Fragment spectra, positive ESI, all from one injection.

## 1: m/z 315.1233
++++ over 70%: m/z 121.0634 [C8H9O+]
+++ 30 to 70%: m/z 93.0689 [C7H9+]
++ 10 to 30%: m/z 103.0546 [C8H7+],77.0385 [C6H5+]
+ up to 10%: m/z 252.1258,91.0537 [C7H7+]
Assignment: Ion C18H19O5+, likely [M+H]+ of C18H18O5; structure open. Confidence 0.82. Observed at 4.7 min.
Structure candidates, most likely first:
p-Hydroxyphenethyl trans-ferulate, COc1cc(C=CC(=O)OCCc2ccc(O)cc2)ccc1O as [M+H]+, p=0.22
CC1OC=C(C=O)C(CC(=O)OCCc2ccc(O)cc2)C1C=O as [M+H-H2O]+, p=0.03
not listed, p=0.75

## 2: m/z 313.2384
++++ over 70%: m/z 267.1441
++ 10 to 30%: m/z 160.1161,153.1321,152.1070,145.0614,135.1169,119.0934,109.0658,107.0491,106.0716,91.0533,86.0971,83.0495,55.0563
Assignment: Low-mass fragments fit 135.1169 C10H15+, 109.0658 C7H9O+, 86.0971 C5H12N+. Formula: undetermined. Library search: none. Observed at 5.2 min.

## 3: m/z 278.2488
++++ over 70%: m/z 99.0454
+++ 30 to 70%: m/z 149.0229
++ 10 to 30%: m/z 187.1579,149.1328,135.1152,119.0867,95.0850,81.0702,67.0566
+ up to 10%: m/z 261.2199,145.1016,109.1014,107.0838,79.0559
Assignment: Tentative composition C18H32NO+. This ion alone may not settle the call. Some main peaks are unassigned, so the spectrum may be mixed. Observed at 5.0 min.

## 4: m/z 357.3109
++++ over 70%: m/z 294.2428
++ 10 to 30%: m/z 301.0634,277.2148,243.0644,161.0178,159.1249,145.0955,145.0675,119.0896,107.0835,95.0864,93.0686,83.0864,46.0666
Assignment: Low-mass fragments fit 95.0864 C7H11+, 83.0864 C6H11+, 46.0666 C2H8N+. Candidate ion formulas, none certain: C20H41N2O3+ (54% of fragment height). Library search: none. Observed at 5.2 min.

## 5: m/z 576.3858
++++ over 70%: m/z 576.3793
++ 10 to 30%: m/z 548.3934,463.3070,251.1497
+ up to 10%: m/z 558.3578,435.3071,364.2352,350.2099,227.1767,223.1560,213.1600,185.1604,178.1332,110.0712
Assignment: Mass differences fit CO to 548.3934. Formula: undetermined. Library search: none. Observed at 4.9 min.

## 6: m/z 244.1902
++++ over 70%: m/z 226.1772,208.1687 [C13H22NO+],180.1728
+++ 30 to 70%: m/z 163.1484 [C12H19+],107.0833,95.0853 [C7H11+],83.0855 [C6H11+],81.0704 [C6H9+],79.0560
++ 10 to 30%: m/z 198.1884,121.1023 [C9H13+],93.0696 [C7H9+],69.0701 [C5H9+],67.0541 [C5H7+]
Assignment: Ion C13H26NO3+, likely [M+H]+ of C13H25NO3; structure open. Class: Fatty Acyls. Confidence 0.94. Observed at 4.9 min.
Structure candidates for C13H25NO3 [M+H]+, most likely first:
13-amino-13-oxotridecanoic acid, NC(=O)CCCCCCCCCCCC(=O)O (in silico), p=0.21
not listed, p=0.79

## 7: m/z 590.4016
++++ over 70%: m/z 590.4068 [C30H52N7O5+ (precursor)]
++ 10 to 30%: m/z 477.3288 [C27H45N2O5+],364.2373 [C18H30N5O3+]
+ up to 10%: m/z 449.3017 [C25H41N2O5+],346.2397 [C21H32NO3+],346.2208 [C13H28N7O4+],340.2525 [C20H30N5+],251.1517 [C12H19N4O2+],227.1747 [C12H23N2O2+],223.1516 [C6H19N6O3+],199.1756,166.0589,110.0707 [C5H8N3+],46.0657 [C2H8N+]
Assignment: Ion C30H52N7O5+, likely [M+H]+ of C30H51N7O5; structure open. A better scan would help confirm this. Confidence 0.72. Observed at 5.3 min.

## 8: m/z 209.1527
++++ over 70%: m/z 95.0846 [C7H11+],79.0545 [C6H7+],67.0550 [C5H7+]
+++ 30 to 70%: m/z 107.0865 [C8H11+],105.0737,93.0712 [C7H9+],91.0565,81.0705 [C6H9+],77.0369,55.0639
++ 10 to 30%: m/z 147.1150,131.0873,129.0718,41.0405
Assignment: Tentative composition C13H21O2+. This ion alone may not settle the call. Confidence 0.87. Observed at 4.8 min.

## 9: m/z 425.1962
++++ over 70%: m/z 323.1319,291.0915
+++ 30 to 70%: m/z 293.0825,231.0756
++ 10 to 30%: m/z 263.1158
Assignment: Ion formula C25H29O6+; adduct and structure open. A better scan would help confirm this. Some main peaks are unassigned, so the spectrum may be mixed. Observed at 4.7 min.

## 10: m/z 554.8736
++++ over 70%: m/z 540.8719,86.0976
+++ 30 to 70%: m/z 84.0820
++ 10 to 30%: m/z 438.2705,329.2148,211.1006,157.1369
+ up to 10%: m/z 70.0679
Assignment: Low-mass fragments fit 86.0976 C5H12N+, 84.0820 C5H10N+. Commonly read as 86.0976 (leucine or isoleucine immonium), 84.0820 (lysine or pipecolate immonium), though other structures fit. Formula: undetermined. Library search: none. Observed at 5.0 min.

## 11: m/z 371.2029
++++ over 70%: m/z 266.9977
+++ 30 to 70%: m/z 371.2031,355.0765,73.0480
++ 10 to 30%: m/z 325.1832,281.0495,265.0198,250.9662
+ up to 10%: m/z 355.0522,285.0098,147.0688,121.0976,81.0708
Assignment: Likely siloxane background ion. Confidence 0.95. Observed at 4.9 min.

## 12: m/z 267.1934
++++ over 70%: m/z 147.1148,123.1180 [C9H15+],111.0817 [C7H11O+]
+++ 30 to 70%: m/z 249.1830 [C16H25O2+],121.1012 [C9H13+],109.0997,105.0724,93.0688 [C7H9+],89.0653,81.0727,77.0413,69.0714 [C5H9+],55.0200
++ 10 to 30%: m/z 107.0857 [C8H11+]
Assignment: Tentative composition C16H27O3+. A better scan would help confirm this. Confidence 0.75. Observed at 5.1 min.
Structure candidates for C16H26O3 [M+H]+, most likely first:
FA 16:3+1O, CCC=CCC1C(=O)CCC1CCCCCC(=O)O, p=0.08
CC(O)C=CC=CCCC1CC1CCCCC(=O)O, p=0.04
not listed, p=0.88

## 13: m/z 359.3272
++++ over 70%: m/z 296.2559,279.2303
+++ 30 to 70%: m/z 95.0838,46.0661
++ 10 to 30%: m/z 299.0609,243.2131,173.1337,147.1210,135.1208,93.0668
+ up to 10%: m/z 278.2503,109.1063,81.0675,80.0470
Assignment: Tentative composition C20H43N2O3+. The call may need more than this one scan. Observed at 5.3 min.

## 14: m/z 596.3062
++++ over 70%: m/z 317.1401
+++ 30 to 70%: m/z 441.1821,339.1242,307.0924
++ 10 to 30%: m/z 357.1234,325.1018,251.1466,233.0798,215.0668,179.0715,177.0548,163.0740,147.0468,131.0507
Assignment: Candidate ion formulas, none certain: C25H51NNaO11S+ (100% of fragment height). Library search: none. Observed at 5.3 min.

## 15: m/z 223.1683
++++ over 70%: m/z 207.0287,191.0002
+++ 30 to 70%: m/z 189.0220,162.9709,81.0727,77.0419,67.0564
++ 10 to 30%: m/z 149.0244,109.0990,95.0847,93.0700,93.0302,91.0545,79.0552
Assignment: Tentative composition C14H23O2+. A better scan would help confirm this. Some main peaks are unassigned, so the spectrum may be mixed. Observed at 5.3 min.

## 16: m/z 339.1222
++++ over 70%: m/z 307.0967 [C19H15O4+]
++ 10 to 30%: m/z 339.1201 [C20H19O5+ (precursor)],311.1034,293.0655,265.0783,246.0690,177.0548 [C10H9O3+],162.0648,161.0567,137.0598 [C8H9O2+],131.0496 [C9H7O+],123.0821,102.0407,91.0588
Assignment: Tentative composition C20H19O5+. Confidence 0.61. Observed at 4.9 min.

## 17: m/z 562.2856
++++ over 70%: m/z 545.2585 [C26H41O12+]
+++ 30 to 70%: m/z 173.0806 [C8H13O4+]
++ 10 to 30%: m/z 562.2884 [C26H44NO12+ (precursor)],345.1549 [C16H25O8+],155.0681
+ up to 10%: m/z 545.2877,399.2032 [C20H31O8+],297.0837 [C10H17O10+],217.1112,201.1118 [C10H17O4+],129.0523,111.0436 [C6H7O2+]
Assignment: Tentative composition C26H44NO12+. Confidence 0.68. Observed at 5.2 min.

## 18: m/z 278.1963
++++ over 70%: m/z 99.0436 [C5H7O2+]
++ 10 to 30%: m/z 95.0860 [C7H11+],55.0187 [C3H3O+]
+ up to 10%: m/z 149.0185
Assignment: [M+NH4]+ of C13H24O5; a weak lead is 2-[2-(2-butoxyethoxy)ethoxy]ethyl prop-2-enoate, C=CC(=O)OCCOCCOCCOCCCC or something close to it. Class: Carboxylic acids and derivatives. Confidence 0.52. Observed at 5.0 min.
Structure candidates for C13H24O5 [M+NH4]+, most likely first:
2-[2-(2-butoxyethoxy)ethoxy]ethyl prop-2-enoate, C=CC(=O)OCCOCCOCCOCCCC, p=0.45
not listed, p=0.55

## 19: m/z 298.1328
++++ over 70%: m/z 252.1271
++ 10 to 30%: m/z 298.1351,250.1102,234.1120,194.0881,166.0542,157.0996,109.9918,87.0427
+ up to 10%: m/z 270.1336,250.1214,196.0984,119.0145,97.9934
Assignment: Mass differences fit CH2O2 to 252.1271. Low-mass fragments fit 87.0427 C4H7O2+. Formula: undetermined. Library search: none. Observed at 4.7 min.

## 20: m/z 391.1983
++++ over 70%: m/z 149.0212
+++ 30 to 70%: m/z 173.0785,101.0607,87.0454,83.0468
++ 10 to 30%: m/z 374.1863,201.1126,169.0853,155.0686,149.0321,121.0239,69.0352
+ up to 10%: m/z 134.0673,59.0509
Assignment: Tentative composition C18H31O9+. This ion alone may not settle the call. Some main peaks are unassigned, so the spectrum may be mixed. Observed at 4.7 min.

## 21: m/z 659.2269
++++ over 70%: m/z 659.2327 [C28H44KO15+ (precursor)]
++ 10 to 30%: m/z 401.1124,297.0549
+ up to 10%: m/z 469.1230 [C17H25O15+],383.1046 [C10H23O15+],383.0883,350.2263,349.2160,315.0659,229.0327 [C9H9O7+],124.9910,121.0632
Assignment: Tentative composition C28H44KO15+. This ion alone may not settle the call. Confidence 0.63. Observed at 4.9 min.

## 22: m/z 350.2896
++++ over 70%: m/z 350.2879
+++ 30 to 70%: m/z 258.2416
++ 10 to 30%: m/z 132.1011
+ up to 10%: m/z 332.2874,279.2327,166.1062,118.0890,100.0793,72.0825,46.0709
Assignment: Candidate ion formulas, none certain: C18H40NO5+ (49% of fragment height). Assuming C18H40NO5+: peaks explained: 279.2327 C18H31O2+, 258.2416 C15H32NO2+, 166.1062 C6H16NO4+. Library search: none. Observed at 5.0 min.

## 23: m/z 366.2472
++++ over 70%: m/z 99.0456 [C5H7O2+]
++ 10 to 30%: m/z 349.2083,181.0864 [C10H13O3+],145.0629,133.0674,89.0591 [C4H9O2+]
+ up to 10%: m/z 199.0777,107.0463,88.0779,55.0216
Assignment: [M+NH4]+ of C17H32O7; best candidate, uncertain: C=CC(=O)OCCOCCOCCOCCOCCOCCCC. Class: Carboxylic acids and derivatives. Confidence 0.59. Observed at 4.9 min.
Structure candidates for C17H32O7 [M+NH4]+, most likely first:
C=CC(=O)OCCOCCOCCOCCOCCOCCCC, p=0.59
not listed, p=0.41

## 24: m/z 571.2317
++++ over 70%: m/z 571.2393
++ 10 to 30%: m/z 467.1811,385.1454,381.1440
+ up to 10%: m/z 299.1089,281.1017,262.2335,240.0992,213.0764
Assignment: Tentative composition C25H40NaO13+. A better scan would help confirm this. Observed at 5.0 min.

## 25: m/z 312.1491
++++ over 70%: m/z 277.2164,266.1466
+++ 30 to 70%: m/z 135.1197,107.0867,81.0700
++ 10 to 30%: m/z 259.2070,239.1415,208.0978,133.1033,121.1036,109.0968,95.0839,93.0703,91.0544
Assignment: Low-mass fragments fit 107.0867 C8H11+, 93.0703 C7H9+, 91.0544 C7H7+, 81.0700 C6H9+. Commonly read as 91.0544 (benzyl or tropylium), though other structures fit. Formula: undetermined. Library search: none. Observed at 5.1 min.

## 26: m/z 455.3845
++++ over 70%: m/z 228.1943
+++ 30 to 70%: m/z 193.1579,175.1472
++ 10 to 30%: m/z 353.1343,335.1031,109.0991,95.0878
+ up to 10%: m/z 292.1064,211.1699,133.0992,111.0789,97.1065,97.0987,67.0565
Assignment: Possibly a dimer of the ion at 228.1943. Candidate ion formulas, none certain: C26H51N2O4+ (46% of fragment height). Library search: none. Observed at 5.2 min.

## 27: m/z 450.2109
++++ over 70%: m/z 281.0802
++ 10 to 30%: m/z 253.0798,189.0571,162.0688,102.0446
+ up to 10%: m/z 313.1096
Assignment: Formula: undetermined. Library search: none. Observed at 4.8 min.

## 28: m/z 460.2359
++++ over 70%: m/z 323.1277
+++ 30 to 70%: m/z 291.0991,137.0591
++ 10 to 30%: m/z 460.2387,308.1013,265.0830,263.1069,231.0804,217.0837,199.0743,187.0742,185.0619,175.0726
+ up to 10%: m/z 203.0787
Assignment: Ion formula C25H34NO7+; adduct and structure open. A better scan would help confirm this. Some main peaks are unassigned, so the spectrum may be mixed. Observed at 5.1 min.

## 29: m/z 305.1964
++++ over 70%: m/z 99.0449 [C5H7O2+]
+++ 30 to 70%: m/z 112.9834
++ 10 to 30%: m/z 132.9982,84.9620
+ up to 10%: m/z 89.0559,79.0555 [C6H7+],55.0186 [C3H3O+]
Assignment: Tentative composition C15H29O6+. A better scan would help confirm this. Confidence 0.87. Observed at 4.9 min.

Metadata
Source given for the study: unidentified soil organisms
Acquired on: TripleTOF 5600
Run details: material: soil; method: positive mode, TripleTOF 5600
Dataset: Nitrogen deposition soil samples
Tags: untargeted soil metabolomics
